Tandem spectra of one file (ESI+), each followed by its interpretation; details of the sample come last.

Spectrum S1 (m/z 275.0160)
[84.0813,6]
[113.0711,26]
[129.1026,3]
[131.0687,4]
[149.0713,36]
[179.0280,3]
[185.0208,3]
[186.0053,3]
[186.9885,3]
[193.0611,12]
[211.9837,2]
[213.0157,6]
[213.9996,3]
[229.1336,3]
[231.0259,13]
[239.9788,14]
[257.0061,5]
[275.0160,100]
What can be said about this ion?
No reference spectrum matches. Tentative formulas, best first: C9H11N2O4S2+ (78% of fragment height). The first would be C9H10N2O4S2 as [M+H]+. If C9H11N2O4S2+: peaks explained: 257.0061 C9H9N2O3S2+, 239.9788 C9H6NO3S2+, 231.0259 C8H11N2O2S2+, 213.9996 C8H8NO2S2+, 213.0157 C8H9N2OS2+, 211.9837 C8H6NO2S2+, 193.0611 C9H9N2O3+, 186.9885 C7H7O2S2+, 186.0053 C7H8NOS2+, 185.0208 C7H9N2S2+, 179.0280 C8H7N2OS+, 149.0713 C8H9N2O+, 113.0711 C5H9N2O+. Precursor loses H2O to 257.0061, H2O + NH3 to 239.9788, CO2 to 231.0259. Elutes at 1.6 min.

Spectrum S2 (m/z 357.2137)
[69.0703,2]
[70.0656,100] (C4H8N+)
[84.0811,6] (C5H10N+)
[86.0967,24] (C5H12N+)
[98.0605,3]
[102.0552,6] (C4H8NO2+)
[120.0811,3]
[129.1023,3]
[147.0767,13] (C5H11N2O3+)
[167.0815,10] (C8H11N2O2+ (C8H18N2O3 lost))
[183.1494,14] (C10H19N2O+ (C6H10N2O4 lost))
[199.1079,17] (C9H15N2O3+ (C7H14N2O2 lost))
[211.1446,17] (C11H19N2O2+ (C5H10N2O3 lost))
[227.1030,27] (C10H15N2O4+ (C6H14N2O lost))
[244.1297,85] (C10H18N3O4+ (C6H11NO lost))
[257.0809,3]
[340.1888,2]
[357.2143,14] (C16H29N4O5+ precursor)
Which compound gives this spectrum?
Tentatively Ile-Pro-Gln, CCC(C)C(N)C(=O)N1CCCC1C(=O)NC(CCC(N)=O)C(=O)O or a related isomer (C16H28N4O5, [M+H]+). Estimated probability 0.52. Elutes at 1.7 min.
Candidates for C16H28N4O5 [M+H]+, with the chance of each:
  Leu-Pro-Gln, CC(C)CC(N)C(=O)N1CCCC1C(=O)NC(CCC(N)=O)C(=O)O 24%
  Ile-Pro-Gln, CCC(C)C(N)C(=O)N1CCCC1C(=O)NC(CCC(N)=O)C(=O)O 15%
  other 61%

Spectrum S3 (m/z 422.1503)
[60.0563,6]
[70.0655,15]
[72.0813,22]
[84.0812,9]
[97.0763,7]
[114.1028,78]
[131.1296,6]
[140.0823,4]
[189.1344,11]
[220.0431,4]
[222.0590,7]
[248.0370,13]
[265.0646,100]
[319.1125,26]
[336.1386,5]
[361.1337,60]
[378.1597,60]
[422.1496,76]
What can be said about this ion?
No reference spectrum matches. Tentative formulas, best first: C26H20N3O3+ (84% of fragment height). The first would be C26H19N3O3 as [M+H]+. If C26H20N3O3+: assigned ions: 378.1597 C25H20N3O+, 361.1337 C25H17N2O+, 336.1386 C24H18NO+, 319.1125 C24H15O+, 97.0763 C5H9N2+, 70.0655 C4H8N+. Precursor loses CO2 to 378.1597. Elutes at 1.7 min.

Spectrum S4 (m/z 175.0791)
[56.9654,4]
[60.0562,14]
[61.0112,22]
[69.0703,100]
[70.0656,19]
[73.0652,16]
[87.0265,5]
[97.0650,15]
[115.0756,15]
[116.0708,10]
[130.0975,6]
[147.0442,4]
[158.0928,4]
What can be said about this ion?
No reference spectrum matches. No formula scored well. Fragments with one fitting formula: 130.0975 C5H12N3O+, 115.0756 C6H11O2+, 97.0650 C6H9O+, 73.0652 C4H9O+, 69.0703 C5H9+. Elutes at 1.7 min.

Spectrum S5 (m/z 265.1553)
[55.0548,5] (C4H7+)
[72.0812,100] (C4H10N+ (C10H11NO3 lost))
[120.0810,11] (C8H10N+ (C6H11NO3 lost))
[166.0865,14] (C9H12NO2+ (C5H9NO lost))
[265.1550,3] (C14H21N2O3+ precursor)
Annotation?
[M+H]+ of C14H20N2O3; probably Valylphenylalanine, CC(C)C(N)C(=O)NC(Cc1ccccc1)C(=O)O or a near isomer. Class: Carboxylic acids and derivatives. Estimated probability 0.77. Elutes at 1.7 min.
Candidates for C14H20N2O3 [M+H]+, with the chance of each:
  Valylphenylalanine, CC(C)C(N)C(=O)NC(Cc1ccccc1)C(=O)O 77%
  other 23%

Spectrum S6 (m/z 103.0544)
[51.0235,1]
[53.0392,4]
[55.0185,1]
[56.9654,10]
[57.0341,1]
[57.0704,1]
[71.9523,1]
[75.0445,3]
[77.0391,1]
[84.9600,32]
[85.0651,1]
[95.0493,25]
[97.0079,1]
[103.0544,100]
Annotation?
Best ion formula, uncertain: C8H7+. Another ion of the same compound would help confirm this. Elutes at 1.8 min.

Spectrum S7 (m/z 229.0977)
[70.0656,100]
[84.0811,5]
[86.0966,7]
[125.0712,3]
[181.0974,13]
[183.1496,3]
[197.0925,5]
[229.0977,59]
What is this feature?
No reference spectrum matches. Tentative formulas, best first: C13H13N2O2+ (83% of fragment height). Fragments with one fitting formula: 70.0656 C4H8N+. Elutes at 1.8 min.

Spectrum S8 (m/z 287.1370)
[70.0655,11] (C4H8N+)
[84.0811,4] (C5H10N+)
[84.9600,13]
[97.0763,6] (C5H9N2+ (C9H11NaO3 lost))
[99.0444,5] (C5H7O2+ (C9H13N2NaO lost))
[102.9703,3]
[112.0871,4]
[113.0600,6] (C6H9O2+ (C8H11N2NaO lost))
[116.0709,4] (C5H10NO2+ (C9H10NNaO lost))
[127.0391,8] (C6H7O3+ (C8H13N2Na lost))
[129.1024,51] (C6H13N2O+ (C8H7NaO2 lost))
[140.0682,8] (C5H11NNaO2+ (C9H9NO lost))
[188.0684,54] (C9H11NNaO2+ (C5H9NO lost))
[209.1291,4] (C11H17N2O2+ (C3H3NaO lost))
[237.1238,4] (C12H17N2O3+ (C2H3Na lost))
[255.1346,27]
[277.1076,4]
[287.1369,100] (C14H20N2NaO3+ precursor)
Annotation?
Likely formula C14H20N2O3 ([M+Na]+, ion C14H20N2NaO3+). A better scan would help confirm this. Estimated probability 0.75. Elutes at 1.8 min.
Candidates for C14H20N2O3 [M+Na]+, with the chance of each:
  Valylphenylalanine, CC(C)C(N)C(=O)NC(Cc1ccccc1)C(=O)O 13%
  Phenylalanylvaline, CC(C)C(NC(=O)C(N)Cc1ccccc1)C(=O)O 8%
  other 79%

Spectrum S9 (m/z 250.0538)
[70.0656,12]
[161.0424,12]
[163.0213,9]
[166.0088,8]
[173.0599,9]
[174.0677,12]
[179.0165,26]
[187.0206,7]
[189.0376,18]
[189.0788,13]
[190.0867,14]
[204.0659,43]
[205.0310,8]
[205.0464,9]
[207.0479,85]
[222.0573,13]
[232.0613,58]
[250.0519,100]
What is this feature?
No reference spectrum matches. No formula scored well. Precursor loses HNCO to 207.0479. Fragments with one fitting formula: 70.0656 C4H8N+. Elutes at 1.9 min.

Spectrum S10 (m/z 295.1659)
[69.0338,1]
[70.0655,2] (C4H8N+)
[84.0811,7] (C5H10N+)
[85.0843,2]
[86.0966,2] (C5H12N+)
[119.0494,1]
[120.0809,1] (C8H10N+ (C7H13NO4 lost))
[129.1022,1] (C6H13N2O+ (C9H10O3 lost))
[130.0863,1]
[130.1060,1]
[134.0813,1]
[136.0619,3]
[136.0759,11] (C8H10NO+ (C7H13NO3 lost))
[147.1127,1]
[161.1076,26] (C10H13N2+ (C5H10O4 lost))
[162.0416,2]
[175.1194,1]
[295.1656,100] (C15H23N2O4+ precursor)
What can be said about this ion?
Likely formula C15H22N2O4 ([M+H]+, ion C15H23N2O4+). Estimated probability 0.78. Elutes at 2.0 min.
Candidates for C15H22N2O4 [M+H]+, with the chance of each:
  Cc1cc2nc(C)n(CC(O)C(O)C(O)CO)c2cc1C (in silico) 16%
  other 84%

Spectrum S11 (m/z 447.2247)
[70.0656,100] (C4H8N+)
[72.0811,3]
[84.0810,11] (C5H10N+)
[86.0967,12] (C5H12N+)
[129.1022,7] (C6H13N2O+)
[130.0499,2]
[146.0602,12] (C9H8NO+)
[174.0557,3]
[175.0874,4] (C10H11N2O+)
[183.1495,45] (C10H19N2O+)
[191.0817,12] (C10H11N2O2+)
[211.1448,13] (C11H19N2O2+)
[219.0771,15] (C11H11N2O3+)
[237.0874,28] (C11H13N2O4+)
[350.1718,4]
[447.2273,4] (C22H31N4O6+ precursor)
Which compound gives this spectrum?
Best ion formula, uncertain: C22H31N4O6+. This spectrum alone may not be enough to confirm it. Estimated probability 0.54. Elutes at 2.0 min.

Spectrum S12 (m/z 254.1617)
[70.0656,16] (C4H8N+ (C7H12N4O2 lost))
[84.0812,4] (C5H10N+ (C6H10N4O2 lost))
[98.0604,2]
[110.0713,2]
[120.0815,3]
[125.0710,3]
[152.1076,3]
[167.1186,9] (C9H15N2O+ (C2H5N3O lost))
[183.1495,4]
[194.1290,15] (C10H16N3O+ (CH4N2O lost))
[195.1131,100] (C10H15N2O2+ (CH5N3 lost))
[212.1397,2]
[237.1344,5] (C11H17N4O2+ (NH3 lost))
[254.1615,90] (C11H20N5O2+ precursor)
Best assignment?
Tentatively Verpacamide A, NC(N)=NCCCC1NC(=O)C2CCCN2C1=O or a related isomer (C11H19N5O2, [M+H]+). Class: Carboxylic acids and derivatives. Estimated probability 0.60. Elutes at 2.0 min.
Candidates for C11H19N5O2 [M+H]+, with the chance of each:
  Verpacamide A, NC(N)=NCCCC1NC(=O)C2CCCN2C1=O 60%
  other 40%

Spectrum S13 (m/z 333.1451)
[70.0655,12] (C4H8N+)
[84.0810,12] (C5H10N+)
[86.0967,12] (C5H12N+)
[110.0966,8] (C7H12N+)
[130.0654,58] (C9H8N+)
[132.0810,8] (C9H10N+)
[142.0865,30] (C7H12NO2+ (C10H9NO3 lost))
[146.0603,19] (C9H8NO+ (C8H13NO4 lost))
[156.1023,8] (C8H14NO2+ (C9H7NO3 lost))
[157.0763,100] (C10H9N2+ (C7H12O5 lost))
[158.0603,41] (C10H8NO+ (C7H13NO4 lost))
[160.0760,80] (C10H10NO+ (C7H11NO4 lost))
[175.0868,45] (C10H11N2O+ (C7H10O4 lost))
[188.0920,29] (C8H14NO4+ (C9H7NO lost))
[241.1340,19] (C15H17N2O+ (C2H4O4 lost))
[243.1499,7] (C15H19N2O+ (C2H2O4 lost))
[287.1396,74] (C16H19N2O3+ (CH2O2 lost))
[333.1451,45] (C17H21N2O5+ precursor)
Which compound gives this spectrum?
Likely formula C17H20N2O5 ([M+H]+, ion C17H21N2O5+). Estimated probability 0.77. Elutes at 2.1 min.
Candidates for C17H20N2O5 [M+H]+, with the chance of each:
  CC(C)CC1(C(=O)O)NC(C(=O)O)CC12C(=O)Nc1ccccc12 (in silico) 12%
  other 88%

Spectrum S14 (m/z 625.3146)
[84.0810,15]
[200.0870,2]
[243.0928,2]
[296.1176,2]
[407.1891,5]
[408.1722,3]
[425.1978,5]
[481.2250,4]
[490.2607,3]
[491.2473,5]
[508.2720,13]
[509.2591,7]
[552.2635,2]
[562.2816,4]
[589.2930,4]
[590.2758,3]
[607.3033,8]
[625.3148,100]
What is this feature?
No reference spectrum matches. No formula scored well. Precursor loses H2O to 607.3033, 2 H2O to 589.2930. Fragments with one fitting formula: 84.0810 C5H10N+. Elutes at 2.2 min.

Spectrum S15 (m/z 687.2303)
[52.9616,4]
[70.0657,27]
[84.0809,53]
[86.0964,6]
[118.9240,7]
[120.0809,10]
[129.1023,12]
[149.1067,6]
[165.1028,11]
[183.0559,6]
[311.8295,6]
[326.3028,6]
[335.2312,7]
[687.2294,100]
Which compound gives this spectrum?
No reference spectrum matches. No formula scored well. Fragments with one fitting formula: 165.1028 C9H13N2O+, 129.1023 C6H13N2O+, 120.0809 C8H10N+, 86.0964 C5H12N+, 84.0809 C5H10N+, 70.0657 C4H8N+. Elutes at 2.3 min.

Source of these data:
Species named by the depositors: Bacteria
Acquired on: Q Exactive
Strain: JB182
Data set: Cheese culture extracts 20190516
Accession: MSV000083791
